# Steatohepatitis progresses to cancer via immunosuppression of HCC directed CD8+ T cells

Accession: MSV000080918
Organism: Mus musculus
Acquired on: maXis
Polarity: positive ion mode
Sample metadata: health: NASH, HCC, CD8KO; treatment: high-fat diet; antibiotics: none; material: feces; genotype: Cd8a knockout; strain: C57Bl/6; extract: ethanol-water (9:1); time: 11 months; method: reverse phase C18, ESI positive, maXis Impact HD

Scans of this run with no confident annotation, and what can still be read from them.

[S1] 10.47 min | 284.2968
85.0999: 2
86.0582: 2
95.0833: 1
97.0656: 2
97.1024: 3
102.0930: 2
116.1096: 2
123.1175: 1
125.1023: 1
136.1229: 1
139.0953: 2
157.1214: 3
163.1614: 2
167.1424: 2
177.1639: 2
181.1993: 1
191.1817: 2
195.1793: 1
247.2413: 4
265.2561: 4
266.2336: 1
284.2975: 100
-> The ion is C18H38NO+. A better scan would help confirm this.

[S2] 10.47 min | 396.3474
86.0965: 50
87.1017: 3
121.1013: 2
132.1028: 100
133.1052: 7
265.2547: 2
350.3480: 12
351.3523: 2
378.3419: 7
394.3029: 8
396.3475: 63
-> Probably FA 18:1 amide of leucine, C24H45NO3, as [M+H]+. Confidence 0.81.
Peaks: 396.3475 = C24H46NO3+ (precursor) | 378.3419 = C24H44NO2+ (H2O lost) | 350.3480 = C23H44NO+ (CH2O2 lost) | 132.1028 = C6H14NO2+ | 86.0965 = C5H12N+

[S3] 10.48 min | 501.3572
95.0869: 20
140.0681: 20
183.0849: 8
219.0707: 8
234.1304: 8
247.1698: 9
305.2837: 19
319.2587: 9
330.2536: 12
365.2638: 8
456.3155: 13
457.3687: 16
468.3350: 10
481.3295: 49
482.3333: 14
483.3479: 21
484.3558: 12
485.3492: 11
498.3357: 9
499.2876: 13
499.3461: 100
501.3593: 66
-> Ion formula probably C31H49O5+. A better scan would help confirm this.

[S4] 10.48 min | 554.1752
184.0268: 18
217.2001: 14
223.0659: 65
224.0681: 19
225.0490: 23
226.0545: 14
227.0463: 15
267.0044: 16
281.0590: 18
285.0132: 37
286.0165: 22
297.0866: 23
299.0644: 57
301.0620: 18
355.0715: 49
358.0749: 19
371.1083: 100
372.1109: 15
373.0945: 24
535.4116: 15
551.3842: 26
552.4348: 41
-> Likely siloxane background ion. A better scan would help confirm this. Confidence 0.82.

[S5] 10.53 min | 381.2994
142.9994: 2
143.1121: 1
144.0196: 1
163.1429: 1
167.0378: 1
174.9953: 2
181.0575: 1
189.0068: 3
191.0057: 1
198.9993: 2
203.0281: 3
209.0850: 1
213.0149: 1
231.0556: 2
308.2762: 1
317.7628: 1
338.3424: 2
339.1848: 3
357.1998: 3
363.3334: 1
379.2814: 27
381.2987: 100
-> Ion formula probably C21H42NaO4+. A better scan would help confirm this.

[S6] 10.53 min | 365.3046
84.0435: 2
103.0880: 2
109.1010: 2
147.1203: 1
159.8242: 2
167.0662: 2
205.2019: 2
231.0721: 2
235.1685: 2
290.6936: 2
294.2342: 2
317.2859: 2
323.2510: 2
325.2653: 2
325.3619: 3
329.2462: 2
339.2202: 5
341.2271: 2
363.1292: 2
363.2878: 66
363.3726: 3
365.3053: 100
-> The ion is C21H42NaO3+. This ion alone may not settle the call.

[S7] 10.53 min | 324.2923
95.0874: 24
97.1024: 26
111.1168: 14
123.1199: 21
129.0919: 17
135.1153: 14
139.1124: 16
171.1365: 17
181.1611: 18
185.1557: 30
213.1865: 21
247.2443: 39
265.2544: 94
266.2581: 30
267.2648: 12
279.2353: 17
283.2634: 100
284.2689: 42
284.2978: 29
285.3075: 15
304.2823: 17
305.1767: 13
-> Ion formula probably C20H38NO2+. A better scan would help confirm this. Confidence 0.90.
Peaks: 283.2634 = C18H35O2+ (C2H3N lost) | 279.2353 = C18H31O2+ (C2H7N lost) | 265.2544 = C18H33O+ (C2H5NO lost) | 247.2443 = C18H31+ (C2H7NO2 lost) | 213.1865 = C13H25O2+ | 185.1557 = C11H21O2+ | 181.1611 = C12H21O+ | 139.1124 = C9H15O+ | 129.0919 = C7H13O2+ | 111.1168 = C8H15+ | 97.1024 = C7H13+ | 95.0874 = C7H11+

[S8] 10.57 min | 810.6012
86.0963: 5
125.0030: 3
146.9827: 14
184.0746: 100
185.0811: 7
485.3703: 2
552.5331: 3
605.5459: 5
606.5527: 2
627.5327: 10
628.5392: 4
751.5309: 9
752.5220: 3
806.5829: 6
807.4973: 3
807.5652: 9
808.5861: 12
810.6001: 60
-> C46H85NO8P+; most likely C46H84NO8P as [M+H]+. No structure assigned. Likely class: Glycerophospholipids. Confidence 0.89.
Peaks: 810.6001 = C46H85NO8P+ (precursor) | 751.5309 = C43H76O8P+ (C3H9N lost) | 185.0811 = C9H13O4+ | 184.0746 = C5H15NO4P+ | 86.0963 = C5H12N+

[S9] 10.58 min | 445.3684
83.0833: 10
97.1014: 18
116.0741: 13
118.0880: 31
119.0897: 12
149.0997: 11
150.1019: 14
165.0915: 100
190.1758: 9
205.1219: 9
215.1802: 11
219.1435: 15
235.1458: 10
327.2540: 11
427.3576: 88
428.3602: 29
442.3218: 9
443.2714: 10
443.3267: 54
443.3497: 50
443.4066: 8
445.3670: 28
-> Ion formula probably C29H49O3+.

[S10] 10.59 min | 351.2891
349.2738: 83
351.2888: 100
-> Ion formula probably C22H39O3+. This ion alone may not settle the call.

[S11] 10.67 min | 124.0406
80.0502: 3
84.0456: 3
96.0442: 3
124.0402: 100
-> Tentatively nicotinic acid, O=C(O)c1cccnc1 (C6H5NO2, [M+H]+). Likely class: Pyridines and derivatives. Confidence 0.50.
Ranked candidates for C6H5NO2 [M+H]+: nicotinic acid, O=C(O)c1cccnc1 0.50 | Isonicotinic acid, O=C(O)c1ccncc1 0.16 | 2-hydroxyazepin-4-one, O=c1cccnc(O)c1 0.12 | 1,4-dihydrofuro[3,4-b]pyrrol-6-one, O=C1OCc2cc[nH]c21 0.05 | none of these 0.17
Peaks: 124.0402 = C6H6NO2+ (precursor) | 96.0442 = C5H6NO+ (CO lost) | 80.0502 = C5H6N+ (CO2 lost)

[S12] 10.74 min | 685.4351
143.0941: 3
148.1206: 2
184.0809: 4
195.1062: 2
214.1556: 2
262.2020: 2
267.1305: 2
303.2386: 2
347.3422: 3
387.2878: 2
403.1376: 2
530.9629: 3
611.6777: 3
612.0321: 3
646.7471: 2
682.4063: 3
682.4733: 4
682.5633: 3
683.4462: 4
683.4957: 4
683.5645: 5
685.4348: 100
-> The ion is C42H63NaO4P+. This ion alone may not settle the call.

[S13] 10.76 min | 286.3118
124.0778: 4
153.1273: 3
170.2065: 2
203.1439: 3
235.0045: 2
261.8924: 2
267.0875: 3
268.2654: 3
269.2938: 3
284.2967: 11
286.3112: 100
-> Ion formula probably C18H40NO+. A better scan would help confirm this.

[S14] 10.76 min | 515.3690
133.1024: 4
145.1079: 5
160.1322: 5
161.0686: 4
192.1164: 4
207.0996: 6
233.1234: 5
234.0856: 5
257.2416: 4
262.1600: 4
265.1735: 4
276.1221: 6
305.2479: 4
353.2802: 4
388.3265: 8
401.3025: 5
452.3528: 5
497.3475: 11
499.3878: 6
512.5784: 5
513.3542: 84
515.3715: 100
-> Ion formula probably C30H52NaO5+. A better scan would help confirm this.

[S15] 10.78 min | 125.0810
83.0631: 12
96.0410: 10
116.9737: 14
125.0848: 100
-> The ion is C5H9N4+. A better scan would help confirm this.

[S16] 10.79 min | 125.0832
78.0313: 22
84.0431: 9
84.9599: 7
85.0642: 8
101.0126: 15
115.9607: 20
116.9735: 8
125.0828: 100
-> Ion formula probably C5H9N4+. A better scan would help confirm this.

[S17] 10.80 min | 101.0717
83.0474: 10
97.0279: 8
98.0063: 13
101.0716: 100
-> Ion formula probably C4H9N2O+.

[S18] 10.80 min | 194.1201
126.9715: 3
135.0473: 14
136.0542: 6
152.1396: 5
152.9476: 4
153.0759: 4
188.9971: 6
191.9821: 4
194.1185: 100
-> The ion is C11H16NO2+. A better scan would help confirm this.

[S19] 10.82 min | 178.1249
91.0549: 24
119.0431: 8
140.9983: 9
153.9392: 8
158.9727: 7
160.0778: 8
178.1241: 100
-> The ion is C11H16NO+. A better scan would help confirm this.

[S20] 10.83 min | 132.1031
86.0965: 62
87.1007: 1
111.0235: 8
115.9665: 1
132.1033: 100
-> Tentatively Leucine, CC(C)CC(N)C(=O)O or a related isomer (C6H13NO2, [M+H]+). Likely class: Carboxylic acids and derivatives. Confidence 0.64.
Ranked candidates for C6H13NO2 [M+H]+: Leucine, CC(C)CC(N)C(=O)O 0.64 | Isoleucine, CCC(C)C(N)C(=O)O 0.06 | none of these 0.30
Peaks: 132.1033 = C6H14NO2+ (precursor) | 86.0965 = C5H12N+ (CH2O2 lost)

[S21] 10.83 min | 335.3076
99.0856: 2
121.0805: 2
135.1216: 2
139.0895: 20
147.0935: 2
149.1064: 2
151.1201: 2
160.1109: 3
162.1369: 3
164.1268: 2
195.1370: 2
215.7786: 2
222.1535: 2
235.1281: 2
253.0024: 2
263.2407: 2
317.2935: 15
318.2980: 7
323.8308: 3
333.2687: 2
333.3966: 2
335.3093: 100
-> Ion formula probably C21H39N2O+. A better scan would help confirm this.

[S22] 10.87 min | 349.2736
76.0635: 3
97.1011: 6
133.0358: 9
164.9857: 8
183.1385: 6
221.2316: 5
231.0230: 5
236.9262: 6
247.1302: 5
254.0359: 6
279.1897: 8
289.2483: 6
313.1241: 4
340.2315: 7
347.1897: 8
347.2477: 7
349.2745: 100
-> Ion formula probably C20H38NaO3+. This ion alone may not settle the call.
